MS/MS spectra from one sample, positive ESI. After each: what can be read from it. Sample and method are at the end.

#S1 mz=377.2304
top (over 60%) | 377.231 [C22H33O5+ precursor]
mid (5 to 25%) | 81.070 [C6H9+] / 95.086 [C7H11+] / 129.070 [C10H9+] / 169.101 [C13H13+] / 252.123
low (up to 5%) | 68.984 / 93.069 [C7H9+] / 105.070 [C8H9+] / 119.085 [C9H11+] / 121.065 [C8H9O+] / 121.101 [C9H13+] / 153.054 [C8H9O3+] / 159.117 [C12H15+] / 165.857 / 181.101 [C14H13+ (C8H20O5 lost)] / 223.147 / 251.179 [C19H23+ (C3H10O5 lost)]
-> Ion formula probably C22H33O5+. A better scan would help confirm this. Retention time: 4.5 min.

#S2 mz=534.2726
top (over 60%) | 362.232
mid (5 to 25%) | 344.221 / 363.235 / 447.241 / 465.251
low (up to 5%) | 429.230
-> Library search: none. Candidate ion formulas, none certain: C25H44NO9S+, score 0.35. Retention time: 4.5 min.

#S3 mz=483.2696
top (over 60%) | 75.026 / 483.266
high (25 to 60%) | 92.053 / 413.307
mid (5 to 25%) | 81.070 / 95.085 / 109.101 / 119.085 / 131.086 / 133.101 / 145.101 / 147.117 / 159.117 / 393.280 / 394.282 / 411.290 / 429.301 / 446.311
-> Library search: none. Formula: undetermined. Small ions: 159.117 C12H15+, 147.117 C11H15+, 145.101 C11H13+, 133.101 C10H13+, 131.086 C10H11+, 119.085 C9H11+, 109.101 C8H13+, 95.085 C7H11+, 81.070 C6H9+. Retention time: 4.6 min.

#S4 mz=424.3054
top (over 60%) | 353.248 [C24H33O2+ (H9NO3 lost)] / 371.257 [C24H35O3+ (2 H2O + NH3 lost)]
high (25 to 60%) | 335.237 [C24H31O+ (H11NO4 lost)]
mid (5 to 25%) | 81.070 [C6H9+] / 95.085 [C7H11+] / 107.085 [C8H11+] / 109.101 [C8H13+] / 119.085 [C9H11+] / 135.117 [C10H15+] / 137.096 [C9H13O+] / 209.132 [C16H17+] / 211.148 [C16H19+] / 229.159 [C16H21O+ (C8H21NO4 lost)] / 293.190 [C21H25O+ (C3H17NO4 lost)] / 317.227 / 354.251 / 424.305 [C24H42NO5+ precursor]
low (up to 5%) | 173.132 [C13H17+]
-> Likely 3-Dehydrocholic acid, CC(CCC(=O)O)C1CCC2C3C(O)CC4CC(=O)CCC4(C)C3CC(O)C12C or a close isomer (C24H38O5, [M+NH4]+). Class: Steroids and steroid derivatives. Retention time: 4.6 min.
Possible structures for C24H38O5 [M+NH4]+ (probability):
- 3-Dehydrocholic acid, CC(CCC(=O)O)C1CCC2C3C(O)CC4CC(=O)CCC4(C)C3CC(O)C12C, p=38%
- none of these, p=62%

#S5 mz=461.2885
top (over 60%) | 461.292 [C27H41O6+ precursor]
high (25 to 60%) | 107.085 [C8H11+]
mid (5 to 25%) | 68.096 / 81.070 [C6H9+] / 95.085 [C7H11+] / 105.070 [C8H9+] / 109.101 [C8H13+] / 119.086 [C9H11+] / 121.101 [C9H13+] / 133.101 [C10H13+] / 147.117 [C11H15+] / 149.095 [C10H13O+] / 159.117 [C12H15+] / 161.132 [C12H17+] / 175.112 [C12H15O+] / 185.086 / 185.132 [C14H17+]
-> Ion formula probably C27H41O6+. Retention time: 4.5 min.
Possible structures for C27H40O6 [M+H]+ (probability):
- petrosaspongiolide m, CC(=O)OC1OC(C2=CC(=O)OC2O)CC2C1CCC1C2(C)CCC2C(C)(C)CCCC21C, p=19%
- CC(=O)OC1OC(=O)C=C1C1CC2C(O)(CCC3C4(C)CCCC(C)(C)C4CCC23C)CO1, p=10%
- CC(=O)OC(CC1C2(CCC3C4(C)CCCC(C)(C)C4CCC13C)CO2)C1=CC(=O)OC1O, p=5%
- none of these, p=66%

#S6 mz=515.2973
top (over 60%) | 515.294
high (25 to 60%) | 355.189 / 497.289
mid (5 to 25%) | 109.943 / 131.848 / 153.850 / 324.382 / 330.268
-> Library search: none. Candidate ion formulas, none certain: C23H48O10P+, score 0.65. If right, neutral C23H47O10P, [M+H]+. Assuming C23H48O10P+: assigned ions: 497.289 C23H46O9P+, 355.189 C15H32O7P+. Retention time: 4.7 min.

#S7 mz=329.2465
top (over 60%) | 147.117 [C11H15+ (C11H18O2 lost)] / 310.260 / 329.246 [C22H33O2+ precursor]
high (25 to 60%) | 81.070 [C6H9+] / 93.070 [C7H9+] / 95.086 [C7H11+] / 107.085 [C8H11+] / 109.101 [C8H13+] / 121.101 [C9H13+] / 133.101 [C10H13+ (C12H20O2 lost)] / 135.117 [C10H15+ (C12H18O2 lost)] / 145.101 [C11H13+ (C11H20O2 lost)] / 149.132 [C11H17+ (C11H16O2 lost)] / 159.117 [C12H15+ (C10H18O2 lost)] / 161.132 [C12H17+ (C10H16O2 lost)] / 208.169 / 255.211 [C19H27+ (C3H6O2 lost)]
mid (5 to 25%) | 105.070 [C8H9+]
-> The ion is C22H33O2+. Retention time: 4.5 min.

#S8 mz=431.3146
top (over 60%) | 81.070 [C6H9+] / 95.085 [C7H11+] / 109.101 [C8H13+] / 159.117 [C12H15+] / 413.311
high (25 to 60%) | 93.070 [C7H9+] / 105.069 [C8H9+] / 107.085 [C8H11+] / 121.101 [C9H13+] / 133.101 [C10H13+] / 145.101 [C11H13+] / 147.117 [C11H15+] / 211.148 [C16H19+] / 395.295 [C27H39O2+ (2 H2O lost)] / 412.293
mid (5 to 25%) | 161.133 [C12H17+] / 173.133 [C13H17+] / 287.200 [C19H27O2+ (C8H16O2 lost)]
-> The ion is C27H43O4+. Class: Steroids and steroid derivatives. Retention time: 4.5 min.

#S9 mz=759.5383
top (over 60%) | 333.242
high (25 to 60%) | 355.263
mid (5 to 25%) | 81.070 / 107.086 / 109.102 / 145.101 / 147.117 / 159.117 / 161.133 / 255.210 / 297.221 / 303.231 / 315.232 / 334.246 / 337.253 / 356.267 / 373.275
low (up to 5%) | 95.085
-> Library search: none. Candidate ion formulas, none certain: C45H75O9+, score 0.69. If right, neutral C45H74O9, [M+H]+. Assuming C45H75O9+: fragment formulas: 373.275 C24H37O3+, 355.263 C24H35O2+, 337.253 C24H33O+, 333.242 C21H33O3+, 315.232 C21H31O2+, 303.231 C20H31O2+, 297.221 C21H29O+, 255.210 C19H27+, 161.133 C12H17+, 159.117 C12H15+, 147.117 C11H15+, 145.101 C11H13+, 109.102 C8H13+, 107.086 C8H11+, 95.085 C7H11+, 81.070 C6H9+. Retention time: 4.5 min.

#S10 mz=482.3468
top (over 60%) | 393.278 [C27H37O2+ (H11NO4 lost)] / 411.289 [C27H39O3+ (H9NO3 lost)]
high (25 to 60%) | 251.179 [C19H23+]
mid (5 to 25%) | 75.027 / 95.086 [C7H11+] / 107.085 [C8H11+] / 121.101 [C9H13+] / 145.101 [C11H13+] / 157.101 [C12H13+] / 159.117 [C12H15+] / 173.131 [C13H17+] / 197.133 [C15H17+] / 211.148 [C16H19+] / 213.164 [C16H21+] / 269.190 / 279.211 / 394.283 / 482.349 [C27H48NO6+ precursor]
-> C27H48NO6+; most likely C27H44O6 as [M+NH4]+. No structure assigned. Class: Steroids and steroid derivatives. Retention time: 4.6 min.

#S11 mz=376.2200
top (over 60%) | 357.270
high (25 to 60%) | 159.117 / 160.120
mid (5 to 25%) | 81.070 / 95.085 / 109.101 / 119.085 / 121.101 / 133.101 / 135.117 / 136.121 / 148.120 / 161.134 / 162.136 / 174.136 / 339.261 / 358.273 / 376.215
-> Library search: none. Formula: undetermined. Small ions: 159.117 C12H15+, 135.117 C10H15+, 133.101 C10H13+, 121.101 C9H13+, 119.085 C9H11+, 109.101 C8H13+, 95.085 C7H11+, 81.070 C6H9+. Retention time: 4.6 min.

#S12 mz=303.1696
top (over 60%) | 243.149 [C15H19N2O+ (C2H4O2 lost)] / 303.169 [C17H23N2O3+ precursor]
mid (5 to 25%) | 148.075 [C9H10NO+ (C8H13NO2 lost)] / 166.086 [C9H12NO2+ (C8H11NO lost)] / 230.141 / 244.153 / 285.159 [C17H21N2O2+ (H2O lost)]
low (up to 5%) | 124.075 [C7H10NO+ (C10H13NO2 lost)]
-> Tentatively CCC1=C(C)C(=O)NC1=Cc1[nH]c(C)c(CCC(=O)O)c1C or a related isomer (C17H22N2O3, [M+H]+). Class: Tetrapyrroles and derivatives. Retention time: 4.5 min.
Possible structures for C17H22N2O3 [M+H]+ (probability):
- CCC1=C(C)C(=O)NC1=Cc1[nH]c(C)c(CCC(=O)O)c1C, p=29%
- CCC1=C(CC)C(=Cc2[nH]cc(CCC(=O)O)c2C)NC1=O, p=5%
- CCC1=C(C)C(=O)NC1=Cc1cc(C)c(CCCC(=O)O)[nH]1, p=4%
- none of these, p=62%

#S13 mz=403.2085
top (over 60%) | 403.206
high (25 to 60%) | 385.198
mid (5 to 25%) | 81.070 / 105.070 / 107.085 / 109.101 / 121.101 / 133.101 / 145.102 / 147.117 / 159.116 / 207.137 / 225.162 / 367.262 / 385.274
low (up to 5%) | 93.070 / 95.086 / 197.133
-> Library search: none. Formula: undetermined. Losses from the precursor: H2O to 385.198. Small ions: 159.116 C12H15+, 147.117 C11H15+, 145.102 C11H13+, 133.101 C10H13+, 121.101 C9H13+, 109.101 C8H13+, 107.085 C8H11+, 105.070 C8H9+, 95.086 C7H11+, 93.070 C7H9+, 81.070 C6H9+. Retention time: 4.7 min.

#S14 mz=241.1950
top (over 60%) | 241.195 [C18H25+ precursor]
mid (5 to 25%) | 145.101 [C11H13+ (C7H12 lost)] / 147.116 [C11H15+ (C7H10 lost)] / 157.101 [C12H13+ (C6H12 lost)] / 171.116 [C13H15+ (C5H10 lost)] / 185.132 [C14H17+ (C4H8 lost)]
low (up to 5%) | 81.070 [C6H9+ (C12H16 lost)] / 95.085 [C7H11+ (C11H14 lost)] / 105.070 [C8H9+ (C10H16 lost)] / 107.085 [C8H11+ (C10H14 lost)] / 131.085 [C10H11+ (C8H14 lost)] / 133.101 [C10H13+ (C8H12 lost)] / 143.085 [C11H11+ (C7H14 lost)] / 149.133 [C11H17+ (C7H8 lost)] / 151.095 / 159.116 [C12H15+ (C6H10 lost)] / 213.164 [C16H21+ (C2H4 lost)] / 223.148
-> C18H25+; most likely C18H28O2 as [M+H-2H2O]+. No structure assigned. Retention time: 4.5 min.
Possible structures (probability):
- 19 norandrosterone, CC12CCC3C4CCC(O)CC4CCC3C1CCC2=O as [M+H-2H2O]+, p=25%
- CC1=C2CCC3C4=C(CCC3C2CC1)CC(O)CC4 as [M+H-H2O]+, p=8%
- CC12CCC3C4=C(CCCC4)CCC3C1CCC2=O as [M+H-H2O]+, p=3%
- none of these, p=64%

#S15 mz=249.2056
top (over 60%) | 59.050 [C3H7O+ (C10H22O3 lost)]
high (25 to 60%) | 69.070 [C5H9+ (C8H20O4 lost)] / 107.085 [C8H11+ (C5H18O4 lost)] / 133.101 [C10H13+ (C3H16O4 lost)]
mid (5 to 25%) | 59.084 / 67.082 / 93.069 [C7H9+ (C6H20O4 lost)] / 119.086 [C9H11+ (C4H18O4 lost)] / 121.101 [C9H13+ (C4H16O4 lost)]
-> C13H29O4+; most likely C13H28O4 as [M+H]+. No structure assigned. Class: Organooxygen compounds. A better scan would help confirm this. Retention time: 4.7 min.
Possible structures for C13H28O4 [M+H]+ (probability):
- Tri(propylene glycol) butyl ether, CCCCOCC(C)OCC(C)OCC(C)O, p=10%
- 2-[2-(2-butoxypropoxy)propoxy]propan-1-ol, CCCCOC(C)COC(C)COC(C)CO, p=3%
- 3-[3-(3-butoxypropoxy)propoxy]propan-1-ol, CCCCOCCCOCCCOCCCO, p=3%
- none of these, p=84%

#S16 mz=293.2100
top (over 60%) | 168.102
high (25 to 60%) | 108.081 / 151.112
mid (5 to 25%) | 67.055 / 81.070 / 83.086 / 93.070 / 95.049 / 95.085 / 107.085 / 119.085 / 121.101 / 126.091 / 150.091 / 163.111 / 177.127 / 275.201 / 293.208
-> The ion is C18H29O3+. Some main peaks are unassigned, so the spectrum may be mixed. Retention time: 4.7 min.

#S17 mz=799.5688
top (over 60%) | 355.263 [C24H35O2+]
high (25 to 60%) | 373.274 [C24H37O3+]
mid (5 to 25%) | 81.070 [C6H9+] / 135.117 [C10H15+] / 147.117 [C11H15+] / 159.117 [C12H15+] / 161.133 [C12H17+] / 173.133 [C13H17+] / 185.132 [C14H17+] / 199.148 [C15H19+] / 213.164 [C16H21+] / 319.242 [C24H31+] / 337.252 [C24H33O+] / 356.267
low (up to 5%) | 95.086 [C7H11+] / 121.101 [C9H13+] / 145.101 [C11H13+] / 343.263 [C23H35O2+]
-> Ion formula probably C48H79O9+. Another ion of the same compound would help confirm this. Retention time: 4.5 min.

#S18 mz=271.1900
top (over 60%) | 253.195
high (25 to 60%) | 95.086 [C7H11+ (C8H16O4 lost)] / 109.102 [C8H13+ (C7H14O4 lost)] / 131.086 [C10H11+ (C5H16O4 lost)] / 143.086 [C11H11+ (C4H16O4 lost)] / 147.117 [C11H15+ (C4H12O4 lost)] / 157.102 [C12H13+ (C3H14O4 lost)] / 171.117 [C13H15+ (C2H12O4 lost)] / 197.133
mid (5 to 25%) | 81.070 [C6H9+ (C9H18O4 lost)] / 107.085 [C8H11+ (C7H16O4 lost)] / 145.101 [C11H13+ (C4H14O4 lost)] / 159.116 [C12H15+ (C3H12O4 lost)] / 173.133 [C13H17+ (C2H10O4 lost)] / 183.118 [C14H15+ (CH12O4 lost)] / 185.132 [C14H17+ (CH10O4 lost)] / 211.149 / 243.212
-> Ion formula probably C15H27O4+. Retention time: 4.7 min.

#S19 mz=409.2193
top (over 60%) | 409.219 [C20H34NaO7+ precursor]
mid (5 to 25%) | 159.116 [C12H15+] / 363.184
low (up to 5%) | 69.070 [C5H9+] / 81.070 [C6H9+] / 95.085 [C7H11+] / 105.070 [C8H9+] / 107.085 [C8H11+] / 119.086 [C9H11+] / 131.085 [C10H11+] / 133.101 [C10H13+] / 158.129 / 183.116 [C14H15+] / 295.742 / 345.174 / 354.251 / 355.260 / 391.209 [C20H32NaO6+ (H2O lost)]
-> Ion formula probably C20H34NaO7+. A better scan would help confirm this. Retention time: 4.7 min.

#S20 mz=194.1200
top (over 60%) | 135.044 [C8H7O2+ (C3H9N lost)] / 194.117 [C11H16NO2+ precursor]
mid (5 to 25%) | 58.066 [C3H8N+ (C8H8O2 lost)] / 71.952 / 111.968 / 112.978 / 130.989
low (up to 5%) | 133.101 [C10H13+ (CH3NO2 lost)]
-> C11H16NO2+; most likely C11H15NO2 as [M+H]+. No structure assigned. Retention time: 4.6 min.

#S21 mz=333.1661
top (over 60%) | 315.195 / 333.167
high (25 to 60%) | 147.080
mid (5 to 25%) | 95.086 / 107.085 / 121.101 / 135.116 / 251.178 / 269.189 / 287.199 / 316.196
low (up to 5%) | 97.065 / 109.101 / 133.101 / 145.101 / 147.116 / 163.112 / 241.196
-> Ion formula probably C17H26NaO5+. Another ion of the same compound would help confirm this. Retention time: 4.7 min.

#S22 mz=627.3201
top (over 60%) | 150.091 [C9H12NO+] / 275.175 [C16H23N2O2+]
high (25 to 60%) | 210.058 [C10H12NO2S+] / 293.185 [C16H25N2O3+]
mid (5 to 25%) | 83.086 [C6H11+] / 108.080 [C7H10N+] / 126.091 [C7H12NO+] / 166.068 [C9H12NS+] / 168.048 [C8H10NOS+] / 168.102 [C9H14NO2+] / 233.165 [C14H21N2O+] / 276.178 / 291.152 [C16H23N2OS+] / 335.143
-> Ion formula probably C33H47N4O6S+. Retention time: 4.6 min.

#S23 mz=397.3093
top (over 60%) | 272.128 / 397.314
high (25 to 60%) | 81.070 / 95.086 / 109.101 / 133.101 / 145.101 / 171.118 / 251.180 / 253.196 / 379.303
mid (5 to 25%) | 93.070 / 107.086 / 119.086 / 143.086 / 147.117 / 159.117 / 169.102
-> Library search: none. Formula: undetermined. Small ions: 159.117 C12H15+, 147.117 C11H15+, 145.101 C11H13+, 143.086 C11H11+, 133.101 C10H13+, 119.086 C9H11+, 109.101 C8H13+, 107.086 C8H11+, 95.086 C7H11+, 93.070 C7H9+, 81.070 C6H9+. Retention time: 4.7 min.

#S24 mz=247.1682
top (over 60%) | 224.124 / 247.169 [C16H23O2+ precursor]
high (25 to 60%) | 95.085 [C7H11+ (C9H12O2 lost)] / 105.070 [C8H9+ (C8H14O2 lost)] / 119.085 [C9H11+ (C7H12O2 lost)] / 124.087 / 147.117 [C11H15+ (C5H8O2 lost)] / 173.132 [C13H17+ (C3H6O2 lost)] / 187.148 [C14H19+ (C2H4O2 lost)] / 206.113 / 211.148 [C16H19+ (2 H2O lost)] / 215.120
mid (5 to 25%) | 56.965 / 93.070 [C7H9+ (C9H14O2 lost)] / 159.117 [C12H15+ (C4H8O2 lost)] / 187.110 / 229.158 [C16H21O+ (H2O lost)] / 233.130
-> The ion is C16H23O2+. Retention time: 4.6 min.

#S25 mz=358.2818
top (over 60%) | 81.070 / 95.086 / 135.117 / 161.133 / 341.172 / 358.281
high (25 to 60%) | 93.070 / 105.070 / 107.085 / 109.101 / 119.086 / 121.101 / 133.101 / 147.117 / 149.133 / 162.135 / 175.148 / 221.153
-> Ion formula probably C24H37O2+. The selected precursor is its M+1 isotope peak. Retention time: 4.7 min.

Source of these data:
Species: Rattus norvegicus
MS platform: Q Exactive
Study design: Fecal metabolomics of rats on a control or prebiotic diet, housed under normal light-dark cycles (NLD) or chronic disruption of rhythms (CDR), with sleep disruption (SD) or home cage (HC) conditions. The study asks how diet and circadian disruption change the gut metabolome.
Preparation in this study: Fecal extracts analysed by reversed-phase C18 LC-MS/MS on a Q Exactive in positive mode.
This injection: material: feces; treatment: prebiotic diet; setting: chronic disruption of rhythms
Project: ONR Primary - Rat - fecal
Tags: ONR, Stool, metabolomics, sleep, GNPS
MassIVE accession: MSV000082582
